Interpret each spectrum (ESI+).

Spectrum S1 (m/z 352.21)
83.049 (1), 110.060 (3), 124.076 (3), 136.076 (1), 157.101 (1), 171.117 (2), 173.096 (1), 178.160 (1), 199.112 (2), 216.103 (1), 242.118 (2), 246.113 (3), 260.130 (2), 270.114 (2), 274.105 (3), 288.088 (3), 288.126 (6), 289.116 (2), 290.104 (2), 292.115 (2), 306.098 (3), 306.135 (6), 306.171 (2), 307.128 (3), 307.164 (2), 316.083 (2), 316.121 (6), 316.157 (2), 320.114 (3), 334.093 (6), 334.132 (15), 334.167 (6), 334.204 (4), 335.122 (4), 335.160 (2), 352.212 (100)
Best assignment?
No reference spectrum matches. No confident formula. Fragments with one fitting formula: 136.076 C8H10NO+, 124.076 C7H10NO+, 110.060 C6H8NO+, 83.049 C5H7O+. Retention 186 s.

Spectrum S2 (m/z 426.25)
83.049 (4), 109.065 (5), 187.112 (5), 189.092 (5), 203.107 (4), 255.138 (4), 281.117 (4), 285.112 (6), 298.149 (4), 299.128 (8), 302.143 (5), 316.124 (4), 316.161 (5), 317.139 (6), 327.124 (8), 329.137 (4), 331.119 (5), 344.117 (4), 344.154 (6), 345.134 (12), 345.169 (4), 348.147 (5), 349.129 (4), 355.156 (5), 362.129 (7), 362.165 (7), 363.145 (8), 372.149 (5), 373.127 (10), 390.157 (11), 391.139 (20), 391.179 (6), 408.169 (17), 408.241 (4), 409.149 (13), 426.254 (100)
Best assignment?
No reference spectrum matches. No confident formula. Fragments with one fitting formula: 109.065 C7H9O+, 83.049 C5H7O+. Retention 273 s.

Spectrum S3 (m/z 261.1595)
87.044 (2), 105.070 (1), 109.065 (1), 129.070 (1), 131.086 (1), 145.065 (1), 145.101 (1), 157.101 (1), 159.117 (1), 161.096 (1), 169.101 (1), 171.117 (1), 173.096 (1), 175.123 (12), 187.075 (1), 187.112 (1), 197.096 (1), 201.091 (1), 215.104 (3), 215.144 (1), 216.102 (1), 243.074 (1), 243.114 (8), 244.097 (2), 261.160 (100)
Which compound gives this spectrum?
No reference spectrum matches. No confident formula. Fragments with one fitting formula: 169.101 C13H13+, 159.117 C12H15+, 131.086 C10H11+, 129.070 C10H9+, 109.065 C7H9O+, 105.070 C8H9+, 87.044 C4H7O2+. Retention 209 s.

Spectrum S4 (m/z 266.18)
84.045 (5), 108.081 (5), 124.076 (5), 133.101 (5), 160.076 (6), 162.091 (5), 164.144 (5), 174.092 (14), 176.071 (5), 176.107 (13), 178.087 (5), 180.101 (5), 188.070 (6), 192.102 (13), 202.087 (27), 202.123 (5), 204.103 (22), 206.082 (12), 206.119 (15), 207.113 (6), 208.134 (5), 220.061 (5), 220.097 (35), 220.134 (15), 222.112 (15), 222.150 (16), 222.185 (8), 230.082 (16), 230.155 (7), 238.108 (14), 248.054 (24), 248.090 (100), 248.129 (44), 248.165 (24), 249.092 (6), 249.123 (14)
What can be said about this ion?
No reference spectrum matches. No confident formula. Retention 119 s.

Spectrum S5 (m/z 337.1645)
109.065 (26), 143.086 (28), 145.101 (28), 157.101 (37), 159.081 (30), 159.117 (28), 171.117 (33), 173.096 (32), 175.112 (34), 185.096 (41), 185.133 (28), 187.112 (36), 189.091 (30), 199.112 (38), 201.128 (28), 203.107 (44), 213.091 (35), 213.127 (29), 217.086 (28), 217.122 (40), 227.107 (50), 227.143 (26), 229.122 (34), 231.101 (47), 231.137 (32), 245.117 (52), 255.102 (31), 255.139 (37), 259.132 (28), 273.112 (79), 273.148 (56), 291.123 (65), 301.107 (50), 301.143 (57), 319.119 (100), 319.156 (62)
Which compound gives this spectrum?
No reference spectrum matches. No confident formula. Fragments with one fitting formula: 159.117 C12H15+, 143.086 C11H11+, 109.065 C7H9O+. Retention 264 s.

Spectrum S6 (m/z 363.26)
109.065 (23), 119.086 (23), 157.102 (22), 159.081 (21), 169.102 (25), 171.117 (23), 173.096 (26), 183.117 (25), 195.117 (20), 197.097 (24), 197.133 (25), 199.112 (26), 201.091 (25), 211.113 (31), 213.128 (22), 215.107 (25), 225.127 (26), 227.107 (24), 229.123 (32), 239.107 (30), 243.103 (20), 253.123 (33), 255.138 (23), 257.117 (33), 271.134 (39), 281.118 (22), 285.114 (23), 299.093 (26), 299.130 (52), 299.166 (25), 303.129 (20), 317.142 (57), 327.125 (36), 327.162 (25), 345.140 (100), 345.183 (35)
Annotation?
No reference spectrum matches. No confident formula. Fragments with one fitting formula: 119.086 C9H11+, 109.065 C7H9O+. Retention 246 s.

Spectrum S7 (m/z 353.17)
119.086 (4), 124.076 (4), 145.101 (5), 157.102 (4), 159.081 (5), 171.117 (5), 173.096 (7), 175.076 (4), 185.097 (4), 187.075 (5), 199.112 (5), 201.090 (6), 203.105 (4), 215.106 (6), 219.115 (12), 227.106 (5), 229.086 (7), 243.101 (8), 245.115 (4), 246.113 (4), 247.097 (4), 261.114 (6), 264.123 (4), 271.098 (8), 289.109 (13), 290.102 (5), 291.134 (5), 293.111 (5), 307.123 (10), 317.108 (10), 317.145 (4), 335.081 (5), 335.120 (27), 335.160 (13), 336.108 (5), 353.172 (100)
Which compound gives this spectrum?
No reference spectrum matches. No confident formula. Fragments with one fitting formula: 124.076 C7H10NO+, 119.086 C9H11+. Retention 179 s.

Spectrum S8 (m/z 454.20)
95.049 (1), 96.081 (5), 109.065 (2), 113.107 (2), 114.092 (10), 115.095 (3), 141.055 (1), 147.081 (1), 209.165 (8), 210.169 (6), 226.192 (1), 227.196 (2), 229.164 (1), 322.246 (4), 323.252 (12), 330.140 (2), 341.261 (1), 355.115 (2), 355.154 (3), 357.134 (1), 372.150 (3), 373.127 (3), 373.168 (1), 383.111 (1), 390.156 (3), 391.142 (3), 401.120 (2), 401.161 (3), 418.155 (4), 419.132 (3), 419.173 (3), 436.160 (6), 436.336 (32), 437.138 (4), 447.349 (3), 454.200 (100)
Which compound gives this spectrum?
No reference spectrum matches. No confident formula. Fragments with one fitting formula: 114.092 C6H12NO+, 113.107 C6H13N2+, 109.065 C7H9O+, 96.081 C6H10N+. Retention 258 s.

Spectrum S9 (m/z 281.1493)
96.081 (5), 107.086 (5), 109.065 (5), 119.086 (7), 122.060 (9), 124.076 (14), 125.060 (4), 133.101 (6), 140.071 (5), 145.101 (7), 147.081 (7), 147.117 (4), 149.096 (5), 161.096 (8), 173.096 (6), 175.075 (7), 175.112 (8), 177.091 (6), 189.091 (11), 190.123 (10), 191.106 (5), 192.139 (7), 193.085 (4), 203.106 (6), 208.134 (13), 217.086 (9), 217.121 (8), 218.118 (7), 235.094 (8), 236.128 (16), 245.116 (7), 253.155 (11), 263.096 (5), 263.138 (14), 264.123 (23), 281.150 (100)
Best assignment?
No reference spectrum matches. No confident formula. Fragments with one fitting formula: 149.096 C10H13O+, 147.117 C11H15+, 140.071 C7H10NO2+, 133.101 C10H13+, 125.060 C7H9O2+, 124.076 C7H10NO+, 122.060 C7H8NO+, 119.086 C9H11+, 109.065 C7H9O+, 107.086 C8H11+, 96.081 C6H10N+. Retention 225 s.

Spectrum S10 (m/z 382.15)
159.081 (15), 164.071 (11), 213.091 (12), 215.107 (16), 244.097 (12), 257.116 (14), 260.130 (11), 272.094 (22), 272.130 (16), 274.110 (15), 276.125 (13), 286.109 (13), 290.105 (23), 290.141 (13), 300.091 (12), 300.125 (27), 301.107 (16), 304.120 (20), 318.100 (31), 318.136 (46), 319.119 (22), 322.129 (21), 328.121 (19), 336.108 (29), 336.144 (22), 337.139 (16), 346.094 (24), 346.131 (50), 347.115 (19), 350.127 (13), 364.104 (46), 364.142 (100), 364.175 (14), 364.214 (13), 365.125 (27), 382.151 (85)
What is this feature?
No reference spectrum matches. No confident formula. Retention 196 s.

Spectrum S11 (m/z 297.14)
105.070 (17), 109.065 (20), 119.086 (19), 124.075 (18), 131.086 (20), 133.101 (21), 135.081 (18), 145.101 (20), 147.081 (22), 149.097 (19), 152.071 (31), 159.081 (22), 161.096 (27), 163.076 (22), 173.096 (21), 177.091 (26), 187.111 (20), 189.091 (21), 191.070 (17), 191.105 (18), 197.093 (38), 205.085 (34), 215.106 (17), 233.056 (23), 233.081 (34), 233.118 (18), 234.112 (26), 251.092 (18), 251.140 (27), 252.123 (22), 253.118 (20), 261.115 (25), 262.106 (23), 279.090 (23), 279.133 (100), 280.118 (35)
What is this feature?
Reads as calcium adduct ion (CaC9H27N3O3S+). Estimated probability 0.51. Retention 188 s.

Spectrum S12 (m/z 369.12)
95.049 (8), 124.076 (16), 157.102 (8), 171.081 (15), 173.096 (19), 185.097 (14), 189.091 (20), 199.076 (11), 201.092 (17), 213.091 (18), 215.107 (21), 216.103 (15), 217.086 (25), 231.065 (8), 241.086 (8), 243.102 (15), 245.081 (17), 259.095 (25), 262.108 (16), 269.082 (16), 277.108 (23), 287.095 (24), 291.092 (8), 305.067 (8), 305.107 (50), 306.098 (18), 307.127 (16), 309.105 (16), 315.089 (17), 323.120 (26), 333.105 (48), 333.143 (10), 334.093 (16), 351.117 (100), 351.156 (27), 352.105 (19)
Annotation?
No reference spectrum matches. No confident formula. Fragments with one fitting formula: 124.076 C7H10NO+, 95.049 C6H7O+. Retention 131 s.

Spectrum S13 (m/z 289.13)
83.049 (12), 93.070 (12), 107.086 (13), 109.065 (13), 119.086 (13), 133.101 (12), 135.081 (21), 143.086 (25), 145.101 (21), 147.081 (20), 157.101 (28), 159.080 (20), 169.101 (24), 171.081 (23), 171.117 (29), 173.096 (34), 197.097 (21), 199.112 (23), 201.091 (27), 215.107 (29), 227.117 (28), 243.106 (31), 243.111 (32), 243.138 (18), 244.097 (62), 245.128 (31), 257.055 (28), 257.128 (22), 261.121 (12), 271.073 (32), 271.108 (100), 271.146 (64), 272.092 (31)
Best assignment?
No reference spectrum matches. No confident formula. Fragments with one fitting formula: 169.101 C13H13+, 143.086 C11H11+, 135.081 C9H11O+, 133.101 C10H13+, 119.086 C9H11+, 109.065 C7H9O+, 107.086 C8H11+, 93.070 C7H9+, 83.049 C5H7O+. Retention 197 s.

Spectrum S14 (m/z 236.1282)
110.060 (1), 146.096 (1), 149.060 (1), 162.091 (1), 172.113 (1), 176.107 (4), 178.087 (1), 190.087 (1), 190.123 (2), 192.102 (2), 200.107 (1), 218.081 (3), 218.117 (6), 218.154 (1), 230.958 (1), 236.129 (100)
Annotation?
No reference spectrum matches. No confident formula. Fragments with one fitting formula: 172.113 C12H14N+, 146.096 C10H12N+, 110.060 C6H8NO+. Retention 69 s.

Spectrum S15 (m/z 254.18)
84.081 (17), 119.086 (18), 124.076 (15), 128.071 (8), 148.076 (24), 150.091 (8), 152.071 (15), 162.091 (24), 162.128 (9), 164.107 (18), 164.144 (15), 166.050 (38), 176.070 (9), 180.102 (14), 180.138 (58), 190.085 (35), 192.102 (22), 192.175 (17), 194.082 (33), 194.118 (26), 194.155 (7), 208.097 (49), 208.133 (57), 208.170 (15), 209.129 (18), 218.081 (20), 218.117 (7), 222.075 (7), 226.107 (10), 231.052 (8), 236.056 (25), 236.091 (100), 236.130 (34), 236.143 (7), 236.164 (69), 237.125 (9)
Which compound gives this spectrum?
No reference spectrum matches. No confident formula. Retention 142 s.

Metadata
Source given for the study: environmental samples
Instrument: Q Exactive
Study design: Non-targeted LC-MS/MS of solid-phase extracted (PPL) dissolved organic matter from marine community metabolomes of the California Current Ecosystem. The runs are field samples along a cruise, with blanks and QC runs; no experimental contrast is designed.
Sample metadata: material: seawater dissolved organic matter; method: C18 reverse phase, positive ESI, Q Exactive; latitude and longitude as deposited: 34.85 N, 121.49 W; extract: PPL solid-phase extraction, methanol elution
Dataset: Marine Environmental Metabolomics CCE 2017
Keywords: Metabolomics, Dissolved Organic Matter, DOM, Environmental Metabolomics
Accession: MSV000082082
